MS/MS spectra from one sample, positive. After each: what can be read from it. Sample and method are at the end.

MsmsSpectrum(spectrum_id="F1", prec_mz=786.5408, m_z=[786.540,783.589,737.494,679.463,621.418,563.377,505.334,447.293,445.231,389.250,313.198,233.175,215.146,186.123,184.073,175.131,117.091,99.081], h=[100,4,3,3,4,5,5,5,2,4,2,3,2,3,21,3,4,2], annotation=["C44H78NNaO7P+ (precursor)","","","","","","","","C20H39NaO7P+","","","C12H25O4+","C15H19O+","","","","C6H13O2+","C6H11O+"])
Ion formula probably C44H78NNaO7P+. Another ion of the same compound would help confirm this. It comes off at 575 s.

MsmsSpectrum(spectrum_id="F2", prec_mz=423.2497, m_z=[421.256,367.339,237.055,199.000,180.990,162.979,159.119,152.995,135.119,134.984], h=[7,4,4,15,100,28,4,56,4,16], annotation=["","","","C4H8O7P+","C4H6O6P+","C4H4O5P+","C12H15+","C3H6O5P+","C10H15+","C3H4O4P+"])
Tentatively dibutyl 2-dibutoxyphosphorylbutanedioate, CCCCOC(=O)CC(C(=O)OCCCC)P(=O)(OCCCC)OCCCC (C20H39O7P, [M+H]+). It comes off at 663 s.
Candidates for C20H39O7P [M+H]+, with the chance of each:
- dibutyl 2-dibutoxyphosphorylbutanedioate, CCCCOC(=O)CC(C(=O)OCCCC)P(=O)(OCCCC)OCCCC 63%
- other 37%

MsmsSpectrum(spectrum_id="F3", prec_mz=786.5406, m_z=[786.539,783.596,737.503,679.461,621.417,563.378,506.338,505.332,447.294,389.251,331.208,313.198,186.124,184.073,175.132,157.121,157.103,117.091], h=[100,2,3,3,4,4,2,4,5,5,2,1,3,8,3,1,2,5], annotation=["C44H78NNaO7P+ (precursor)","","","","","","","","","","","","","","C9H19O3+","","C12H13+","C6H13O2+"])
Ion formula probably C44H78NNaO7P+. Another ion of the same compound would help confirm this. It comes off at 576 s.

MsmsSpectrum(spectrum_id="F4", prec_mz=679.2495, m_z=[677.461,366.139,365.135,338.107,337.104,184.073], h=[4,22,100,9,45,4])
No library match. Ranked ion formulas (unconfirmed): C29H43O18+, score 0.15. It comes off at 579 s.

MsmsSpectrum(spectrum_id="F5", prec_mz=396.4195, m_z=[396.420,284.295,172.170,159.117,147.118,145.141,145.101,144.138,133.101,123.117,119.087,111.117,109.101,102.094,95.085,93.072,88.077,85.104], h=[100,2,1,3,2,2,4,17,1,1,1,1,1,1,1,1,1,1], annotation=["C26H54NO+ (precursor)","C18H38NO+ (C8H16 lost)","C10H22NO+","","","","","C8H18NO+","","C9H15+","","C8H15+","C8H13+","","C7H11+","C7H9+","C4H10NO+",""])
Ion C26H54NO+, likely [M+H]+ of C26H53NO; structure open. It comes off at 622 s.
Candidates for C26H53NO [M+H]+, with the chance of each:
- 16-methyl-N-octylheptadecanamide, CCCCCCCCNC(=O)CCCCCCCCCCCCCCC(C)C 9%
- N-octadecyloctanamide, CCCCCCCCCCCCCCCCCCNC(=O)CCCCCCC 4%
- other 87%

MsmsSpectrum(spectrum_id="F6", prec_mz=545.4160, m_z=[545.416,262.150,261.145], h=[45,17,100], annotation=["C32H58NaO5+ (precursor)","","C14H22NaO3+"])
Ion C32H58NaO5+, likely [M+Na]+ of C32H58O5; structure open. It comes off at 592 s.
Candidates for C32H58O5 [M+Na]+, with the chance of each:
- CCCCCCCCCCCCCCCCCC(=O)OC1CCC(C)C23OC(C)C(CC(O)C12C)C3O (in silico) 4%
- CCCCCCCCCCCCCCCCCC(=O)OC1CCC(O)C2CC(=O)OC(C)CCCCC12 (in silico) 3%
- CCCCCCCCCCCCCCCCCOC1OC2OC3(C)CCC4C(C)CCC(C1C)C24OO3 (in silico) 3%
- other 90%

MsmsSpectrum(spectrum_id="F7", prec_mz=423.2496, m_z=[237.055,198.999,181.994,180.989,162.980,152.995,134.985], h=[5,12,4,100,35,45,8], annotation=["C8H14O6P+ (C12H26O lost)","C4H8O7P+","","C4H6O6P+","C4H4O5P+","C3H6O5P+","C3H4O4P+"])
Tentatively dibutyl 2-dibutoxyphosphorylbutanedioate, CCCCOC(=O)CC(C(=O)OCCCC)P(=O)(OCCCC)OCCCC (C20H39O7P, [M+H]+). Likely class: Organic phosphonic acids and derivatives. It comes off at 624 s.
Candidates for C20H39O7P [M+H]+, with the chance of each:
- dibutyl 2-dibutoxyphosphorylbutanedioate, CCCCOC(=O)CC(C(=O)OCCCC)P(=O)(OCCCC)OCCCC 64%
- other 36%

MsmsSpectrum(spectrum_id="F8", prec_mz=735.5368, m_z=[733.533,733.481,572.521,555.514,554.512,367.267,282.279,233.173,184.073,175.132,166.127,157.121,137.107,117.091,115.076,108.087,99.081,87.046], h=[15,21,11,11,21,15,21,40,100,76,19,52,39,79,69,65,39,47], annotation=["","","","","","C25H35O2+","C18H36NO+","","C5H15NO4P+","C9H19O3+","","C9H17O2+","C8H13N2+","C6H13O2+","C6H11O2+","","C6H11O+","C4H7O2+"])
Ion formula probably C42H76N2O6P+. This scan alone may not settle the call. It comes off at 569 s.

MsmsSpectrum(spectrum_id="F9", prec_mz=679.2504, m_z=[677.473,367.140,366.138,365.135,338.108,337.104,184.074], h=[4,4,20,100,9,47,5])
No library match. Ranked ion formulas (unconfirmed): C29H43O18+, score 0.13. It comes off at 573 s.

MsmsSpectrum(spectrum_id="F10", prec_mz=599.4666, m_z=[412.365,411.363,318.175,317.172,315.156], h=[15,53,13,100,5], annotation=["","","","C17H26NaO4+","C17H24NaO4+"])
Ion formula probably C36H64NaO5+. This scan alone may not settle the call. It comes off at 612 s.

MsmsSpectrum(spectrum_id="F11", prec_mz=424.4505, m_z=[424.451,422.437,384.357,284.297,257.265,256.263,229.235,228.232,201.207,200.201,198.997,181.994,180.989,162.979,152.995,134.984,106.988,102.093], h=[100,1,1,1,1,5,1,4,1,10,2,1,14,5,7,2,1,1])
Ion formula C28H58NO+; adduct and structure open. This scan alone may not settle the call. It comes off at 651 s.

MsmsSpectrum(spectrum_id="F12", prec_mz=411.3628, m_z=[411.363,393.343,177.162,175.111,171.122,163.147,161.096,159.116,157.101,145.100,135.118,131.085,121.103,107.084,107.049,95.085,93.071,81.072], h=[100,3,3,4,2,5,2,4,5,4,3,3,3,4,4,2,3,7], annotation=["C29H47O+ (precursor)","","","C12H15O+","","","C11H13O+","C12H15+","C12H13+","","C10H15+","C10H11+","C9H13+","","C7H7O+","C7H11+","C7H9+","C6H9+"])
Ion formula probably C29H47O+. It comes off at 639 s.
Candidates, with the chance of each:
- 1alpha-Hydroxyvitamin D5, C=C1C(=CC=C2CCCC3(C)C2CCC3C(C)CCC(CC)C(C)C)CC(O)CC1O as [M+H-H2O]+ 10%
- C=C(CCC(C)C1CC1C)C1CCC2C3CC=C4CC(O)CCC4(C)C3CCC12C as [M+H]+ 5%
- CC1=C(C(C)C)C1CC(C)C1CCC2C3CC=C4CC(O)CCC4(C)C3CCC12C as [M+H]+ 4%
- Calysterol, CC(C)C1=C(CC(C)C2CCC3C4CC=C5CC(O)CCC5(C)C4CCC23C)C1C as [M+H]+ 3%
- other 78%

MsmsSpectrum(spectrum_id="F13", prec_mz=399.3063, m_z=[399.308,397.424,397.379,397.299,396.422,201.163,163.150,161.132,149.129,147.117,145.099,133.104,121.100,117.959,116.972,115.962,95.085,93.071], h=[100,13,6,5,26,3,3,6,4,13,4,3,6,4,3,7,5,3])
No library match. No formula scored well. By mass alone: 163.150 C12H19+, 93.071 C7H9+. It comes off at 661 s.

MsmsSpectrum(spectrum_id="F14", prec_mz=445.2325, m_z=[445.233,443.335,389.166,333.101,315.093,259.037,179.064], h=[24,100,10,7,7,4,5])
Ion formula C20H39NaO7P+; adduct and structure open. Another ion of the same compound would help confirm this. Much of the strong signal is not assigned to this ion. It comes off at 655 s.

MsmsSpectrum(spectrum_id="F15", prec_mz=411.3614, m_z=[411.361,409.344,157.102,119.087,95.086,93.071,81.071], h=[100,4,6,4,7,6,11], annotation=["C29H47O+ (precursor)","","C12H13+","C9H11+","C7H11+","C7H9+","C6H9+"])
Ion C29H47O+, likely [M+H]+ of C29H46O; structure open. Likely class: Steroids and steroid derivatives. It comes off at 598 s.
Candidates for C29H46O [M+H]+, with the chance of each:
- 4,4-Dimethylcholesta-8,14,24-trienol, CC(C)=CCCC(C)C1CC=C2C3=C(CCC21C)C1(C)CCC(O)C(C)(C)C1CC3 47%
- Stigmasta-3,5-dien-7-one, CCC(CCC(C)C1CCC2C3C(=O)C=C4C=CCCC4(C)C3CCC12C)C(C)C 6%
- other 47%

MsmsSpectrum(spectrum_id="F16", prec_mz=429.3723, m_z=[429.371,233.152,219.138,206.124,205.122,191.107,177.090,175.111,166.095,165.091,164.083,163.111,149.097,135.080], h=[14,4,8,3,17,12,15,4,10,100,17,15,8,3], annotation=["C29H49O2+ (precursor)","","C14H19O2+","","C13H17O2+","C12H15O2+","C11H13O2+","C12H15O+","","C10H13O2+","","C11H15O+","C10H13O+",""])
Ion C29H49O2+, likely [M+H]+ of C29H48O2; structure open. It comes off at 637 s.
Candidates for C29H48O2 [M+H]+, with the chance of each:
- C=C(C)CCCC(C)CCCC(C)CCCC1(C)CCc2c(C)c(O)c(C)c(C)c2O1 30%
- C=C(C)C(CCC(C)CCCC(C)C)CCC1(C)CCc2c(C)c(O)c(C)c(C)c2O1 3%
- other 67%

MsmsSpectrum(spectrum_id="F17", prec_mz=429.3719, m_z=[429.372,412.365,411.361,393.350,253.195,175.111,173.132,163.112,159.117,157.101,147.117,145.101,135.117,133.101,123.117,109.102,95.087,81.072], h=[100,7,25,9,5,17,5,5,11,8,7,5,7,6,5,7,10,7], annotation=["C29H49O2+ (precursor)","","C29H47O+ (H2O lost)","C29H45+ (2 H2O lost)","","C12H15O+","C13H17+","C11H15O+","C12H15+","C12H13+","C11H15+","C11H13+","C10H15+","C10H13+","C9H15+","C8H13+","C7H11+","C6H9+"])
Tentatively CCC(CCC(C)C1CCC2C3C(=O)C=C4CC(O)CCC4(C)C3CCC12C)C(C)C or a related isomer (C29H48O2, [M+H]+). It comes off at 565 s.
Candidates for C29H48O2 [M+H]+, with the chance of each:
- CCC(CCC(C)C1CCC2C3C(=O)C=C4CC(O)CCC4(C)C3CCC12C)C(C)C 24%
- 6alpha-hydroxystigmast-4-en-3-one, CCC(CCC(C)C1CCC2C3CC(O)C4=CC(=O)CCC4(C)C3CCC12C)C(C)C 10%
- CCC(CCC(C)C1CCC2C3C(C=O)=C4CC(O)CCC4(C)C3CCC12C)C(C)C 5%
- other 61%

MsmsSpectrum(spectrum_id="F18", prec_mz=423.2505, m_z=[237.051,199.000,181.994,180.990,162.979,161.133,152.994,134.984,123.119], h=[7,19,5,100,32,3,47,15,3], annotation=["C8H14O6P+ (C12H26O lost)","C4H8O7P+","","C4H6O6P+","C4H4O5P+","","C3H6O5P+","C3H4O4P+",""])
Ion C20H40O7P+, likely [M+H]+ of C20H39O7P; structure open. This scan alone may not settle the call. It comes off at 630 s.
Candidates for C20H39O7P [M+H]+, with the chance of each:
- dibutyl 2-dibutoxyphosphorylbutanedioate, CCCCOC(=O)CC(C(=O)OCCCC)P(=O)(OCCCC)OCCCC 26%
- (1,4-dioctoxy-1,4-dioxobutan-2-yl)phosphonic acid, CCCCCCCCOC(=O)CC(C(=O)OCCCCCCCC)P(=O)(O)O 10%
- other 64%

MsmsSpectrum(spectrum_id="F19", prec_mz=815.5613, m_z=[815.562,795.540,737.498,679.460,621.415,564.377,563.375,505.333,447.292,389.252,331.207,233.173,186.123,175.133,157.123,157.103,117.091,99.081], h=[100,2,3,5,4,2,6,5,6,5,2,3,4,4,2,3,5,2], annotation=["C46H81NaO8P+ (precursor)","","","","","","","","","","","","","C9H19O3+","C9H17O2+","C12H13+","C6H13O2+","C6H11O+"])
Ion formula probably C46H81NaO8P+. Another ion of the same compound would help confirm this. It comes off at 589 s.

MsmsSpectrum(spectrum_id="F20", prec_mz=423.2489, m_z=[237.052,198.999,181.993,180.990,171.005,162.980,153.999,152.994,135.118,134.984,133.102,95.084,83.088], h=[3,17,4,100,4,40,3,54,3,13,3,3,3], annotation=["","C4H8O7P+","","C4H6O6P+","C3H8O6P+","C4H4O5P+","","C3H6O5P+","","C3H4O4P+","","",""])
Tentatively dibutyl 2-dibutoxyphosphorylbutanedioate, CCCCOC(=O)CC(C(=O)OCCCC)P(=O)(OCCCC)OCCCC (C20H39O7P, [M+H]+). It comes off at 627 s.
Candidates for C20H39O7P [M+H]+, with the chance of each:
- dibutyl 2-dibutoxyphosphorylbutanedioate, CCCCOC(=O)CC(C(=O)OCCCC)P(=O)(OCCCC)OCCCC 63%
- other 37%

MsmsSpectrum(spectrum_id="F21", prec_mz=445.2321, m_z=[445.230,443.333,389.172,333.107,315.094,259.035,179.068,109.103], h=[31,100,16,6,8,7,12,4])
Ion formula probably C20H39NaO7P+. Much of the strong signal is not assigned to this ion. It comes off at 593 s.

MsmsSpectrum(spectrum_id="F22", prec_mz=793.5795, m_z=[425.309,367.267,350.263,291.217,251.186,233.175,176.138,175.133,166.128,158.126,157.123,137.107,117.091,115.076,108.087,101.097,99.080,87.045], h=[14,14,8,7,9,45,11,97,27,9,51,40,100,45,83,8,27,36], annotation=["","","","C15H31O5+","C12H27O5+","C12H25O4+","","C9H19O3+","","","C9H17O2+","","C6H13O2+","C6H11O2+","","C6H13O+","C6H11O+","C4H7O2+"])
Ion formula probably C46H82O8P+. Another ion of the same compound would help confirm this. It comes off at 591 s.

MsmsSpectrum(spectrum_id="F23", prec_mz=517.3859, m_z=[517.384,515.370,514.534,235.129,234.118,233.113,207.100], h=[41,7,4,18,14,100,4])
Ion formula C30H54NaO5+; adduct and structure open. This scan alone may not settle the call. It comes off at 587 s.

MsmsSpectrum(spectrum_id="F24", prec_mz=395.3668, m_z=[395.368,213.165,199.149,173.133,161.133,159.117,157.102,147.117,145.102,135.117,133.101,131.084,123.116,109.102,107.087,105.071,95.087,81.072], h=[67,15,20,19,14,91,22,54,100,15,39,26,15,22,17,29,30,30], annotation=["C29H47+ (precursor)","C16H21+ (C13H26 lost)","C15H19+ (C14H28 lost)","C13H17+","C12H17+","C12H15+","C12H13+","C11H15+","C11H13+","C10H15+","C10H13+","C10H11+","C9H15+","C8H13+","C8H11+","C8H9+","C7H11+","C6H9+"])
Ion formula probably C29H47+. It comes off at 616 s.
Candidates, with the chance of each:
- Ikshusterol, CCC(CCC(C)C1CCC2C3C(O)C=C4CC(O)CCC4(C)C3CCC12C)C(C)C as [M+H-2H2O]+ 19%
- Stigmast-4-ene-3,6-diol, CCC(CCC(C)C1CCC2C3CC(O)C4=CC(O)CCC4(C)C3CCC12C)C(C)C as [M+H-2H2O]+ 4%
- CCC(CCC(C)C1CCC2C3C=CC4=CC=CCC4(C)C3CCC12C)C(C)C as [M+H]+ 4%
- other 73%

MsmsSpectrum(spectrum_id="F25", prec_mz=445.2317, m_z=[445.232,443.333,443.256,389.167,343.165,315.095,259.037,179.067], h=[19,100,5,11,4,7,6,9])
Ion formula C20H39NaO7P+; adduct and structure open. Another ion of the same compound would help confirm this. Much of the strong signal is not assigned to this ion. It comes off at 653 s.

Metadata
Organism or sample type: Homo sapiens
Acquired on: maXis
Preparation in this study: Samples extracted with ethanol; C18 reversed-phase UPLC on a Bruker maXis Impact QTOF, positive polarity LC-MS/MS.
Sample metadata: clinical group: healthy late preterm infant; material: oral cavity swab; method: C18 RP-UPLC maXis Impact positive mode
Keywords: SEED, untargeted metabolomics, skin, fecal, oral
